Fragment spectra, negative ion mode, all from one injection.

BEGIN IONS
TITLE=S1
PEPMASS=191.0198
57.034 6 C3H5O-
59.014 15 C2H3O2- acetate or sugar cross-ring ion
67.019 5 C4H3O-
71.014 5 C3H3O2-
72.993 12 C2HO3-
73.030 18 C3H5O2-
83.014 4
83.050 2
85.030 59 C4H5O2-
87.009 36 C3H3O3-
93.035 9
99.009 2
101.024 3
109.030 2
111.009 100 C5H3O3-
111.045 3
117.019 13 C4H5O4-
127.040 5
129.020 8 C5H5O4-
154.999 9
173.009 12 C6H5O6-
173.046 3
191.020 10 precursor
END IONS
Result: [M-H]- of C6H8O7, probably Citric acid, O=C(O)CC(O)(CC(=O)O)C(=O)O. Likely class: Carboxylic acids and derivatives. (p = 0.89). Collision energy 27.5.
Structure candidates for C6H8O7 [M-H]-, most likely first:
- Citric acid, O=C(O)CC(O)(CC(=O)O)C(=O)O 89%
- something else 11%

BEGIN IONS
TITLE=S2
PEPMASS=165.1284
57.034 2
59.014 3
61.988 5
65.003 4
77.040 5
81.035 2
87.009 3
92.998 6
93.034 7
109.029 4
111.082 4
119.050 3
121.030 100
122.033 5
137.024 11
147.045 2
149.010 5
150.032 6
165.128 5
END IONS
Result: Best ion formula, uncertain: C11H17O-. This spectrum alone may not be enough to confirm it. Much of the strong signal is not assigned to this ion. Collision energy 27.5.

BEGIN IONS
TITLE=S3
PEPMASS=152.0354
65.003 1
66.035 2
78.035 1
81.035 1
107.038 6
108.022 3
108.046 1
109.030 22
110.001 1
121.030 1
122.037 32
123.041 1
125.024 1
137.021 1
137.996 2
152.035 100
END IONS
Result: Composition C7H6NO3-; not identified further. Collision energy 27.5.

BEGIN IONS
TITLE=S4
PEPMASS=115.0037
59.014 10 C2H3O2- acetate or sugar cross-ring ion
71.014 100 C3H3O2-
71.050 9
74.025 7
83.088 2
87.009 9 C3H3O3-
98.024 2
115.004 10 precursor
END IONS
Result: [M-H]- of C4H4O4, probably Fumaric acid, O=C(O)C=CC(=O)O. (p = 0.80). Collision energy 27.5.
Structure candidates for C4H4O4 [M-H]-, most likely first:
- Fumaric acid, O=C(O)C=CC(=O)O 80%
- something else 20%

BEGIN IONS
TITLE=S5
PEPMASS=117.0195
73.029 100 C3H5O2-
74.033 3
99.009 9 C4H3O3-
99.926 4
117.019 11 precursor
END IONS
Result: [M-H]- of C4H6O4, probably Succinic acid, O=C(O)CCC(=O)O. (p = 0.73). Collision energy 27.5.
Structure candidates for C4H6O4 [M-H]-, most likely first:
- Succinic acid, O=C(O)CCC(=O)O 73%
- something else 27%

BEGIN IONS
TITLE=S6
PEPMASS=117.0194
73.029 100 C3H5O2-
74.033 2
99.009 8 C4H3O3-
99.926 2
117.019 12 precursor
END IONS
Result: [M-H]- of C4H6O4, probably Succinic acid, O=C(O)CCC(=O)O. (p = 0.73). Collision energy 27.5.
Structure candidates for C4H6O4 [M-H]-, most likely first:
- Succinic acid, O=C(O)CCC(=O)O 73%
- something else 27%

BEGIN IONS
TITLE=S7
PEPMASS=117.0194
73.029 100 C3H5O2-
74.033 2
99.009 8 C4H3O3-
99.926 2
117.019 12 precursor
END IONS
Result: [M-H]- of C4H6O4, probably Succinic acid, O=C(O)CCC(=O)O. (p = 0.73). Collision energy 27.5.
Structure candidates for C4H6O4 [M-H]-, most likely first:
- Succinic acid, O=C(O)CCC(=O)O 73%
- something else 27%

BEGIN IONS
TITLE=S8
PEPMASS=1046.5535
81.015 27
121.029 30 C7H5O2-
125.024 100 C6H5O3-
137.024 45 C7H5O3-
169.014 33 C7H5O5-
177.020 43 C9H5O4-
209.045 43 C10H9O5-
219.141 27
285.040 32 C15H9O6-
382.246 26 C17H36NO8-
516.407 27 C32H54NO4-
END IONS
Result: Best ion formula, uncertain: C51H84NO21-. (p = 0.62). Collision energy 27.5.

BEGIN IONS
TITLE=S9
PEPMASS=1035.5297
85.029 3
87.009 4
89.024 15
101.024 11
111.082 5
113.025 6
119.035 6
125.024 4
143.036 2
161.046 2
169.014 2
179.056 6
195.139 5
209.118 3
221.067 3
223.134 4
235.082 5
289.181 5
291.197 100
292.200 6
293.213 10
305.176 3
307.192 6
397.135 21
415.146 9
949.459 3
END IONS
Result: Fragments with one fitting formula: 119.035 C4H7O4-, 113.025 C5H5O3-, 111.082 C7H11O-, 101.024 C4H5O3-, 89.024 C3H5O3-. Formula: undetermined. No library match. Collision energy 27.5.

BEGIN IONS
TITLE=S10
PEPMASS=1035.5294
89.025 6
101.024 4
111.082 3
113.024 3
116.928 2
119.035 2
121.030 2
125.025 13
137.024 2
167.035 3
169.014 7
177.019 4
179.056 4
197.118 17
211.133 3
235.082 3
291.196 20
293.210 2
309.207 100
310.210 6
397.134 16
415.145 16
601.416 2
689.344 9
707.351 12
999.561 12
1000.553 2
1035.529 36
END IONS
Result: Fragments with one fitting formula: 125.025 C6H5O3-, 89.025 C3H5O3-. Formula: undetermined. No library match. Collision energy 27.5.

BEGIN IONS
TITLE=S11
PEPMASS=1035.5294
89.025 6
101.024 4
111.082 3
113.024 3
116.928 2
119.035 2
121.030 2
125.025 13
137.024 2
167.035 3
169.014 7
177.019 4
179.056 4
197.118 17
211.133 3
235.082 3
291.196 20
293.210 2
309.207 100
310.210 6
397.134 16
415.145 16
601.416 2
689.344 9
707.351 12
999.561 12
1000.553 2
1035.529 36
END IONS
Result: Fragments with one fitting formula: 125.025 C6H5O3-, 89.025 C3H5O3-. Formula: undetermined. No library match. Collision energy 27.5.

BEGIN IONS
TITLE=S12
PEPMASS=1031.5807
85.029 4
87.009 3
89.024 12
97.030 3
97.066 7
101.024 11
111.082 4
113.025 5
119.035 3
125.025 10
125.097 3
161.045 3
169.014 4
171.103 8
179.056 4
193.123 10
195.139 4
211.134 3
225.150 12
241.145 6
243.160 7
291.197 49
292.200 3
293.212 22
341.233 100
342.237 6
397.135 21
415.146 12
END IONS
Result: Fragments with one fitting formula: 171.103 C9H15O3-, 125.025 C6H5O3-, 113.025 C5H5O3-, 101.024 C4H5O3-, 97.066 C6H9O-, 89.024 C3H5O3-. Formula: undetermined. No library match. Collision energy 27.5.

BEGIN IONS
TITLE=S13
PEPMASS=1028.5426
71.014 58 C3H3O2-
89.024 77 C3H5O3-
101.024 54 C4H5O3-
116.929 82
125.024 43 C6H5O3-
147.965 32 C3O7-•
172.026 31 C6H6NO5-
197.118 38
277.217 100 C18H29O2-
278.220 91
289.180 86 C18H25O3-
290.185 42
291.188 31
307.191 57
308.195 40
309.202 34
397.137 63 C15H25O12-
398.136 68 C22H22O7-•
399.141 33
END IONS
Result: Best ion formula, uncertain: C51H82NO20-. (p = 0.68). Collision energy 27.5.

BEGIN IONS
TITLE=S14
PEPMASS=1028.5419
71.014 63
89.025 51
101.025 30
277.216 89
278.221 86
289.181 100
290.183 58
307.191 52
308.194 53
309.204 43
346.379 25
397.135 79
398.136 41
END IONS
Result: Best ion formula, uncertain: C51H82NO20-. Collision energy 27.5.

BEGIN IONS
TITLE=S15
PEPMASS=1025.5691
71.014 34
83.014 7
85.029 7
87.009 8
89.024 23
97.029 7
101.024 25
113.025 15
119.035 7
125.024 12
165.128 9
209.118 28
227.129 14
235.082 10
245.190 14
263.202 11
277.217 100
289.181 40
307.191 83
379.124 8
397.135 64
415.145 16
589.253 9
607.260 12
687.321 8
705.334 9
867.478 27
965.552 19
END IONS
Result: Fragments with one fitting formula: 125.024 C6H5O3-, 119.035 C4H7O4-, 113.025 C5H5O3-, 101.024 C4H5O3-, 97.029 C5H5O2-, 89.024 C3H5O3-, 87.009 C3H3O3-, 85.029 C4H5O2-, 83.014 C4H3O2-, 71.014 C3H3O2-. Formula: undetermined. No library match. Collision energy 27.5.

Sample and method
Species named by the depositors: Calliandra haematocephala
Acquired on: Q Exactive
Title: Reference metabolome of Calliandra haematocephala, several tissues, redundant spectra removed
